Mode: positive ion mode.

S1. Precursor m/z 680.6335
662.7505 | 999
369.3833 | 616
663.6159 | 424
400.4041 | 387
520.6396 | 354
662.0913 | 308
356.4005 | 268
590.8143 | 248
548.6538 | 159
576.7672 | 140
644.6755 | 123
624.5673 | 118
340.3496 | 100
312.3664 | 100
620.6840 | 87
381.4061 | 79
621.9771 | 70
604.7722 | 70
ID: Tentative composition C46H82NO2+. It comes off at 73.3 min.

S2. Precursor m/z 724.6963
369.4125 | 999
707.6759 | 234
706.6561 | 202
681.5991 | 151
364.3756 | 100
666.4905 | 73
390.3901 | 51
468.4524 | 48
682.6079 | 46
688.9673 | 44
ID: Tentative composition C49H90NO2+. A better scan would help confirm this. It comes off at 75.0 min.

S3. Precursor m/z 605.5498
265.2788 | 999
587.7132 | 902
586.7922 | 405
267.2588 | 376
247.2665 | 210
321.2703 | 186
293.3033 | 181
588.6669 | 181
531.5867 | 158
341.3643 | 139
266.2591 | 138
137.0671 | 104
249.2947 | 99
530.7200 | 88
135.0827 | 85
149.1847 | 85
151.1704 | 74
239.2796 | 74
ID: Composition C39H73O4+; not identified further. A better scan would help confirm this. It comes off at 73.2 min.

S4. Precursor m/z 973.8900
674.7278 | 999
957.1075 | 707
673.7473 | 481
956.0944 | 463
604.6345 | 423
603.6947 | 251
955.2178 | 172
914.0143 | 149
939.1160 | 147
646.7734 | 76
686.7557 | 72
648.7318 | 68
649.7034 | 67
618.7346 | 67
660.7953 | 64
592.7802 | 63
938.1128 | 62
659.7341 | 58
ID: Tentative composition C62H118NO6+. The selected precursor is its M+1 isotope peak. It comes off at 72.9 min.

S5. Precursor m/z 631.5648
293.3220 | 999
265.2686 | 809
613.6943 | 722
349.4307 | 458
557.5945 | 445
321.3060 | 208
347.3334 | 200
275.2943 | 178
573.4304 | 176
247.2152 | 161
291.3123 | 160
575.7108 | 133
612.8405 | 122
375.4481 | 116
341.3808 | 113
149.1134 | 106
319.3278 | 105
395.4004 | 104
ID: Tentative composition C41H75O4+. It comes off at 73.0 min.

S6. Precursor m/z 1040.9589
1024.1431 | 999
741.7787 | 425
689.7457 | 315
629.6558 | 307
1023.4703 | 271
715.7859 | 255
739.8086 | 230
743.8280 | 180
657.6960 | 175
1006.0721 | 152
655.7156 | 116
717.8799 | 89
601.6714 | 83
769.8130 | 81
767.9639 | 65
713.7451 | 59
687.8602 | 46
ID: Tentative composition C67H126NO6+. It comes off at 74.0 min.

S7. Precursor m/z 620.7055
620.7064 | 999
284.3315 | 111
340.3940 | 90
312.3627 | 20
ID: Tentative composition C43H90N+. It comes off at 75.8 min.
Assigned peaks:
m/z 284.3315 C19H42N+
m/z 312.3627 C21H46N+
m/z 340.3940 C23H50N+
m/z 620.7064 C43H90N+ (precursor)

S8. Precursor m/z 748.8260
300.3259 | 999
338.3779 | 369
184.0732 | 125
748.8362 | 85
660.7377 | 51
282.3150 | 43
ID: Tentative formulas, best first: C51H106NO+ 0.89. Assuming C51H106NO+: main product ions: 660.7377 C46H94N+, 338.3779 C23H48N+, 300.3259 C19H42NO+, 282.3150 C19H40N+. It comes off at 76.4 min.

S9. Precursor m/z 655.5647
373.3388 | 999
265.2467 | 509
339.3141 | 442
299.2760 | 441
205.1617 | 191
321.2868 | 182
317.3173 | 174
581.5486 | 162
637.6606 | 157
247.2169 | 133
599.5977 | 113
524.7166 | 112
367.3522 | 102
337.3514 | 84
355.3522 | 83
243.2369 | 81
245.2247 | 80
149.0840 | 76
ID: Tentative composition C43H75O4+. A better scan would help confirm this. It comes off at 72.7 min.

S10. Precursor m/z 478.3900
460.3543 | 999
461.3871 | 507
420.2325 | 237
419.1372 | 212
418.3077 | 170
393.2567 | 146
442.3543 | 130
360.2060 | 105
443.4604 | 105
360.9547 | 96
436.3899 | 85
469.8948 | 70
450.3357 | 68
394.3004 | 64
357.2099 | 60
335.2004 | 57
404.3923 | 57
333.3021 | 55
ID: Tentative composition C29H52NO4+. It comes off at 80.7 min.
Assigned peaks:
m/z 418.3077 C26H42O4+•
m/z 460.3543 C29H48O4+•
m/z 461.3871 C29H51NO3+•

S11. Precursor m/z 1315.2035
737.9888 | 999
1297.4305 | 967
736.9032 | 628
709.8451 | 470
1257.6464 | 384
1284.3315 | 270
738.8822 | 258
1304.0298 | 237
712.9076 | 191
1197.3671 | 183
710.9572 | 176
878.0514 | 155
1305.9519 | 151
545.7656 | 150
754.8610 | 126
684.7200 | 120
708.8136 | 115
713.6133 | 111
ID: Tentative composition C90H156NO4+. This ion alone may not settle the call. Some main peaks are unassigned, so the spectrum may be mixed. It comes off at 72.7 min.

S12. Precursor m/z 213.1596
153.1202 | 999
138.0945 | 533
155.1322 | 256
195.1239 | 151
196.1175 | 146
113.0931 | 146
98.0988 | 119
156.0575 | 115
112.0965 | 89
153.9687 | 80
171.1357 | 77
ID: Tentative composition C11H21N2O2+. Some main peaks are unassigned, so the spectrum may be mixed. It comes off at 80.9 min.

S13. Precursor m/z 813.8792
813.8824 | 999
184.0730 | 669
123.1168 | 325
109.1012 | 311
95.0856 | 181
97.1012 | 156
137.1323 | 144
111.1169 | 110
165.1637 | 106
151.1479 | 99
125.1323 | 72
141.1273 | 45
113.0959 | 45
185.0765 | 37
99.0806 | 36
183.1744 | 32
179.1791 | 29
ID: By mass alone: 165.1637 C12H21+, 151.1479 C11H19+, 137.1323 C10H17+, 125.1323 C9H17+, 123.1168 C9H15+, 111.1169 C8H15+, 109.1012 C8H13+, 97.1012 C7H13+, 95.0856 C7H11+. It comes off at 74.2 min.

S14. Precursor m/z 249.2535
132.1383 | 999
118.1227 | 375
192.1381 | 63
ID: By mass alone: 132.1383 C7H18NO+, 118.1227 C6H16NO+. It comes off at 75.2 min.

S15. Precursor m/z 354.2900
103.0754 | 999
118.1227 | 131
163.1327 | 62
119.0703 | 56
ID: By mass alone: 119.0703 C5H11O3+, 118.1227 C6H16NO+. It comes off at 80.2 min.

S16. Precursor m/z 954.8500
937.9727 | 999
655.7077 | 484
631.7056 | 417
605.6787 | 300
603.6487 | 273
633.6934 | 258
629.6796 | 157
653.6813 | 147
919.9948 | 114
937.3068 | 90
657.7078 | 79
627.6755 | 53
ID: Tentative composition C61H112NO6+. It comes off at 72.3 min.

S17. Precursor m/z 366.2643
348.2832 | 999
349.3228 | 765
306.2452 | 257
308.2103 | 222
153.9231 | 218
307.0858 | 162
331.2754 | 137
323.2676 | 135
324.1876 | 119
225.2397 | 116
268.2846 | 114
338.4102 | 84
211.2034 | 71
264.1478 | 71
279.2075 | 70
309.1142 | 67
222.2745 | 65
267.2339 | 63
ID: Tentative composition C21H36NO4+. Some main peaks are unassigned, so the spectrum may be mixed. It comes off at 79.6 min.

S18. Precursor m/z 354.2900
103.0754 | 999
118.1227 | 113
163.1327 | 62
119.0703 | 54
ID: By mass alone: 119.0703 C5H11O3+, 118.1227 C6H16NO+. It comes off at 78.1 min.

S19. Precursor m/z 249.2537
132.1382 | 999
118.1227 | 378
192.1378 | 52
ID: By mass alone: 132.1382 C7H18NO+, 118.1227 C6H16NO+. It comes off at 78.4 min.

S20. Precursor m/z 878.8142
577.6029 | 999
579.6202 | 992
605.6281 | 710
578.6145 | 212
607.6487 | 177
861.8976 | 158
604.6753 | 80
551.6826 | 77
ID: Composition C55H108NO6+; not identified further. A better scan would help confirm this. It comes off at 72.4 min.

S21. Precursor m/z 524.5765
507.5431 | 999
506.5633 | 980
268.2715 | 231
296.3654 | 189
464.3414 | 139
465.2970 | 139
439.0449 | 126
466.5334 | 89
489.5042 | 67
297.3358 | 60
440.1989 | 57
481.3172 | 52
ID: Tentative composition C35H74NO+. It comes off at 80.6 min.

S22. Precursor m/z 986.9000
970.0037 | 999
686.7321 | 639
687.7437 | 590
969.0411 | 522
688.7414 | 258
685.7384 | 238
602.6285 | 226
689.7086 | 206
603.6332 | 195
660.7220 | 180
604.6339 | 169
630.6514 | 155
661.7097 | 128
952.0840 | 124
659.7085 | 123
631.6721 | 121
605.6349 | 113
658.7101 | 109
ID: Tentative composition C63H118NO6+. The selected precursor is its M+2 isotope peak. It comes off at 72.9 min.

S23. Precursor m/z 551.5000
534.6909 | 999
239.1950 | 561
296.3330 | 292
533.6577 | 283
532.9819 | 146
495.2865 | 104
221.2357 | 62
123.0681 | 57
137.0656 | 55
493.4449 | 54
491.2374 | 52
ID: Composition C35H67O4+; not identified further. A better scan would help confirm this. It comes off at 72.5 min.

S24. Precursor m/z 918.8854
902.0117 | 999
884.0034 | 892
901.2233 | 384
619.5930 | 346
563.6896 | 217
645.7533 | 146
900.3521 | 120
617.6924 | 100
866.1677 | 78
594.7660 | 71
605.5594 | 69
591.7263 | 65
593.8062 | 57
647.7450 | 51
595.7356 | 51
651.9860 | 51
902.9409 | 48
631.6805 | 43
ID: Tentative composition C59H116NO5+. It comes off at 73.8 min.

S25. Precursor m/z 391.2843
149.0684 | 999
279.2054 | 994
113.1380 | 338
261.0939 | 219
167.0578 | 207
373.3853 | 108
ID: Tentative composition C24H39O4+. Some main peaks are unassigned, so the spectrum may be mixed. It comes off at 74.1 min.

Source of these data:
Species: Homo sapiens
Mass spectrometer: LTQ Orbitrap Velos
Treatment: mock infection
Time: 36 h
Extract: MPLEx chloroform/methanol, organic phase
Material: primary human airway epithelial cells
Method: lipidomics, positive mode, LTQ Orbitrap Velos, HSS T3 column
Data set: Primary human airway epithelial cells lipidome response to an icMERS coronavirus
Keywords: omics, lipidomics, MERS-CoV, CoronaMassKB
